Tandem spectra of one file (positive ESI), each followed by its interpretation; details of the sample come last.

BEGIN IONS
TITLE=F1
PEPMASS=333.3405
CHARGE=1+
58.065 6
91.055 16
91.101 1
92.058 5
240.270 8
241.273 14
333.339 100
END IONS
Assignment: No annotation. Elutes at 920 s.

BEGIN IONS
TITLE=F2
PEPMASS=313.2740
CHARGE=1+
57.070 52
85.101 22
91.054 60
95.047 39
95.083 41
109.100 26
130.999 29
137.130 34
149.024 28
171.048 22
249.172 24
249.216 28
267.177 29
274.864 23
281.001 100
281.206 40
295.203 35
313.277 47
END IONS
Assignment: Ion formula probably C19H37O3+. A better scan would help confirm this. Much of the strong signal is not assigned to this ion. Elutes at 919 s.

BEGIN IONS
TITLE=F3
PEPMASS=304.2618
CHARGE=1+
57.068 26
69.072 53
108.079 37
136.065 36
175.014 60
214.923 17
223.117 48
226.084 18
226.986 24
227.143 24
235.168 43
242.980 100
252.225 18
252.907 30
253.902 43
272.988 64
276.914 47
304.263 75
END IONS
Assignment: Composition C18H35NNaO+; not identified further. Another ion of the same compound would help confirm this. Much of the strong signal is not assigned to this ion. Elutes at 934 s.

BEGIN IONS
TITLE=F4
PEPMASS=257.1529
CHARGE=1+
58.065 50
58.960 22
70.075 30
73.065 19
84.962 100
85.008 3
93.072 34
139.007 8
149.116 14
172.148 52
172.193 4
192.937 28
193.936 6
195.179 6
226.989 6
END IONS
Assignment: Composition C15H22NaO2+; not identified further. Another ion of the same compound would help confirm this. Much of the strong signal is not assigned to this ion. Elutes at 916 s.

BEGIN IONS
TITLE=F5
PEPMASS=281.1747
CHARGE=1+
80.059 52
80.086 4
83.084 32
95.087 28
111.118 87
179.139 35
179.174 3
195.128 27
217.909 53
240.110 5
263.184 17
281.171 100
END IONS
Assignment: Ion formula probably C14H26NaO4+. A better scan would help confirm this. Estimated probability 0.73. Elutes at 935 s.
Chance of each structure for C14H26O4 [M+Na]+: Valproate pivoxil, CCCC(CCC)C(=O)OCOC(=O)C(C)(C)C, p=0.13; none of these, p=0.87
Fragment ions: 95.087 C7H11+ (C7H15NaO4 lost); 111.118 C8H15+ (C6H11NaO4 lost); 281.171 C14H26NaO4+ precursor

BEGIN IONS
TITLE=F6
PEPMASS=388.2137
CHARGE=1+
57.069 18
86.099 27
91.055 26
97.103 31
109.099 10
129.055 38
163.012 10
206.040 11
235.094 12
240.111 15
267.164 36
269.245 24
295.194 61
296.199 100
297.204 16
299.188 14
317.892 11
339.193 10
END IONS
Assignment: Unassigned. Elutes at 931 s.

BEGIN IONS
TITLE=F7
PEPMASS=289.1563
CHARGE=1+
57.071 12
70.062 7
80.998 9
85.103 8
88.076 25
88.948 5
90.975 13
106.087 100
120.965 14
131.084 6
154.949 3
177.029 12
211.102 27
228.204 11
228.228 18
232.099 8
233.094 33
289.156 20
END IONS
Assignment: Composition C12H27NaO4P+; not identified further. Another ion of the same compound would help confirm this. Much of the strong signal is not assigned to this ion. Elutes at 938 s.

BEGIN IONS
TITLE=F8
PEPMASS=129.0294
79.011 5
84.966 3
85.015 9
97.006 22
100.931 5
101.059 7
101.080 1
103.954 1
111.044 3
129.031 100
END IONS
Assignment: Ion formula probably C4H5N2O3+. A better scan would help confirm this. Elutes at 930 s.

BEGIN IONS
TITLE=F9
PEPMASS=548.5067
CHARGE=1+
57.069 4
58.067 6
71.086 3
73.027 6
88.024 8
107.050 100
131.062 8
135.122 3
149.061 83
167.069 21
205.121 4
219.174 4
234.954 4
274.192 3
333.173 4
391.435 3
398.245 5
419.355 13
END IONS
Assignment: [M+NH4]+ of C35H62O3; probably Irganox 1076, CCCCCCCCCCCCCCCCCCOC(=O)CCc1cc(C(C)(C)C)c(O)c(C(C)(C)C)c1 or a near isomer. Estimated probability 0.88. Elutes at 932 s.
Chance of each structure for C35H62O3 [M+NH4]+: Irganox 1076, CCCCCCCCCCCCCCCCCCOC(=O)CCc1cc(C(C)(C)C)c(O)c(C(C)(C)C)c1, p=0.35; octadecyl 3-(2,3-ditert-butyl-4-hydroxyphenyl)propanoate, CCCCCCCCCCCCCCCCCCOC(=O)CCc1ccc(O)c(C(C)(C)C)c1C(C)(C)C, p=0.05; none of these, p=0.60
Fragment ions: 57.069 C4H9+; 107.050 C7H7O+; 149.061 C9H9O2+; 219.174 C15H23O+; 419.355 C27H47O3+ (C8H19N lost)

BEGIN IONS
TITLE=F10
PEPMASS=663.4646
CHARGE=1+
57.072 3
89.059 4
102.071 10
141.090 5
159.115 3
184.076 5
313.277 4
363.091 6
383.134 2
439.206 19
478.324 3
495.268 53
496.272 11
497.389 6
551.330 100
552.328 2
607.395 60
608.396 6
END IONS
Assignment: [M+H]+ of C42H63O4P; probably Tris(2,4-di-tert-butylphenyl)phosphate, CC(C)(C)c1ccc(OP(=O)(Oc2ccc(C(C)(C)C)cc2C(C)(C)C)Oc2ccc(C(C)(C)C)cc2C(C)(C)C)c(C(C)(C)C)c1 or a near isomer. Estimated probability 0.71. Elutes at 936 s.
Chance of each structure for C42H63O4P [M+H]+: Tris(2,4-di-tert-butylphenyl)phosphate, CC(C)(C)c1ccc(OP(=O)(Oc2ccc(C(C)(C)C)cc2C(C)(C)C)Oc2ccc(C(C)(C)C)cc2C(C)(C)C)c(C(C)(C)C)c1, p=0.40; none of these, p=0.60
Fragment ions: 439.206 C26H32O4P+; 495.268 C30H40O4P+ (C12H24 lost); 551.330 C34H48O4P+ (C8H16 lost); 607.395 C38H56O4P+ (C4H8 lost)

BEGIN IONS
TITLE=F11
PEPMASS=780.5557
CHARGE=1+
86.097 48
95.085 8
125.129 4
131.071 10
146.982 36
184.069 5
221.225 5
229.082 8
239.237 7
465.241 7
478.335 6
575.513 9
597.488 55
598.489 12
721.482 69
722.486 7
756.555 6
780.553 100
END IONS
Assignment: Ion C42H80NNaO8P+, likely [M+Na]+ of C42H80NO8P; structure open. Estimated probability 0.70. Elutes at 933 s.
Fragment ions: 86.097 C5H12N+; 95.085 C7H11+; 131.071 C6H11O3+; 146.982 C2H5NaO4P+; 239.237 C16H31O+; 465.241 C23H39NaO6P+; 478.335 C24H49NO6P+; 721.482 C39H71NaO8P+ (C3H9N lost); 780.553 C42H80NNaO8P+ precursor

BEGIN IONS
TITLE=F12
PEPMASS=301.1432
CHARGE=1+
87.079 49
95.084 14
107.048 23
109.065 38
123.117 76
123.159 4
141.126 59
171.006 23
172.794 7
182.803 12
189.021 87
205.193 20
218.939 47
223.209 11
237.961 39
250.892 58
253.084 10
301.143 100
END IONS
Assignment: Composition C16H22NaO4+; not identified further. A better scan would help confirm this. Elutes at 926 s.

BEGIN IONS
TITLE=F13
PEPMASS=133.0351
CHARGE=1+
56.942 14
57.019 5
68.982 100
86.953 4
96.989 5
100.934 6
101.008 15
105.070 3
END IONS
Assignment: Reads as magnesium adduct ion (MgC3H9O4+). Estimated probability 0.74. Elutes at 917 s.

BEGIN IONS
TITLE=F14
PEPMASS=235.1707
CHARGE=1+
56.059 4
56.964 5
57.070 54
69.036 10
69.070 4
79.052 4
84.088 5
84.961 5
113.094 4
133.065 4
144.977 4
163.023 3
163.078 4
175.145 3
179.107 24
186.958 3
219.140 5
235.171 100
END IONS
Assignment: Ion C15H23O2+, likely [M+H]+ of C15H22O2; structure open. Estimated probability 0.87. Elutes at 915 s.
Chance of each structure for C15H22O2 [M+H]+: Petasol, C=C(C)C1CC2(C)C(=CC1=O)CCC(O)C2C, p=0.40; 3,5-Ditert-butyl-4-hydroxybenzaldehyde, CC(C)(C)c1cc(C=O)cc(C(C)(C)C)c1O, p=0.26; 3,5-Di-tert-butylsalicylaldehyde, CC(C)(C)c1cc(C=O)c(O)c(C(C)(C)C)c1, p=0.05; none of these, p=0.29
Fragment ions: 57.070 C4H9+ (C11H14O2 lost); 69.070 C5H9+ (C10H14O2 lost); 133.065 C9H9O+ (C6H14O lost); 179.107 C11H15O2+ (C4H8 lost); 219.140 C14H19O2+ (CH4 lost); 235.171 C15H23O2+ precursor

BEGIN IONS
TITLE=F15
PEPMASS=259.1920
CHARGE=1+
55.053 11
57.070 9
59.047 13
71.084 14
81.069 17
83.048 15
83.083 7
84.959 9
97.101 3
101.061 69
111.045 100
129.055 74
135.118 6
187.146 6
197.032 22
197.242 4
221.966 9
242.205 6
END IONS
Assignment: [M+H]+ of C14H26O4; probably Mono(2-ethylhexyl) adipate, CCCCC(CC)COC(=O)CCCCC(=O)O or a near isomer. Estimated probability 0.79. Elutes at 932 s.
Chance of each structure for C14H26O4 [M+H]+: Mono(2-ethylhexyl) adipate, CCCCC(CC)COC(=O)CCCCC(=O)O, p=0.38; Diisobutyl adipate, CC(C)COC(=O)CCCCC(=O)OCC(C)C, p=0.04; none of these, p=0.58
Fragment ions: 57.070 C4H9+; 81.069 C6H9+ (C8H18O4 lost); 83.048 C5H7O+ (C9H20O3 lost); 101.061 C5H9O2+ (C9H18O2 lost); 111.045 C6H7O2+ (C8H20O2 lost); 129.055 C6H9O3+ (C8H18O lost); 135.118 C10H15+ (C4H12O4 lost)

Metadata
Sample origin: Mus musculus
Instrument: 6545 Q-TOF LC/MS
Study design: Bronchoalveolar lavage fluid from mice with or without induced acute respiratory distress syndrome (ARDS) was profiled by untargeted metabolomics. ARDS mice were treated with engineered extracellular vesicles carrying IL10 or IL4, compared with LPS-only and sham groups and healthy controls.
Run details: material: bronchoalveolar lavage fluid; latitude and longitude as deposited: 40.00 N, 83.02 W; treatment: LPS ARDS plus IL10 engineered EVs; health: ARDS model; extract: chloroform-methanol-water (1:3:1)
Title: Metadata upload MSV000089900 -GNPS - Untargeted metabolomics of mice BALF (treatment of ARDS with engineered EVs) (POSITIVE mode)
Accession: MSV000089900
